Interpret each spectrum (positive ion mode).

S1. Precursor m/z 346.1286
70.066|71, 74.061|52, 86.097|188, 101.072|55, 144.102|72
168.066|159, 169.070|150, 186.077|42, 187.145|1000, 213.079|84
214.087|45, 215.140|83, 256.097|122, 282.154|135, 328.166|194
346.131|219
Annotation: By mass alone: 168.066 C8H10NO3+, 144.102 C7H14NO2+, 101.072 C4H9N2O+, 86.097 C5H12N+, 74.061 C3H8NO+, 70.066 C4H8N+. Often a marker: 86.097 (leucine or isoleucine immonium); isomers are possible. It comes off at 462 s.

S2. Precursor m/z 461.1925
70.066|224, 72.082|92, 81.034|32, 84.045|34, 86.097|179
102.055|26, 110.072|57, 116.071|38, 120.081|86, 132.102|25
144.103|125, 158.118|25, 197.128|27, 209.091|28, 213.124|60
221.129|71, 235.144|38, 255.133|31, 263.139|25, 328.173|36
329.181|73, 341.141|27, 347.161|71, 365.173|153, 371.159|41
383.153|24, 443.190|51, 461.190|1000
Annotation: By mass alone: 144.103 C7H14NO2+, 132.102 C6H14NO2+, 120.081 C8H10N+, 116.071 C5H10NO2+, 110.072 C5H8N3+, 102.055 C4H8NO2+, 86.097 C5H12N+, 84.045 C4H6NO+, 81.034 C5H5O+, 72.082 C4H10N+, 70.066 C4H8N+. Often a marker: 120.081 (phenylalanine immonium), 110.072 (histidine immonium), 86.097 (leucine or isoleucine immonium); isomers are possible. It comes off at 462 s.

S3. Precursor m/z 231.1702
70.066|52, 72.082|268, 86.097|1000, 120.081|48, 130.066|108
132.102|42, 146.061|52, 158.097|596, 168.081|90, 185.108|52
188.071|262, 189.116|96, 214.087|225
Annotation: Likely formula C11H22N2O3 ([M+H]+, ion C11H23N2O3+). (p = 0.93). It comes off at 462 s.
Possible structures for C11H22N2O3 [M+H]+ (probability): 0.20 Valylleucine, CC(C)CC(NC(=O)C(N)C(C)C)C(=O)O; 0.08 ValylIsoleucine, CCC(C)C(NC(=O)C(N)C(C)C)C(=O)O; 0.05 2-(5-aminopentanoylamino)-4-methylpentanoic acid, CC(C)CC(NC(=O)CCCCN)C(=O)O; 0.67 not listed
Assigned peaks: 132.102 = C6H14NO2+ loss of C5H9NO; 120.081 = C8H10N+; 86.097 = C5H12N+; 72.082 = C4H10N+; 70.066 = C4H8N+

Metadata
Source given for the study: cereal vinegar sediment (food)
MS platform: Q Exactive HF-X
Method: positive mode, HSS T3, Q Exactive HF-X
Material: cereal vinegar sediment
Extract: 80% methanol
Title: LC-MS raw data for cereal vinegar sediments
Tags: cereal vinegar sediment, LC-MS
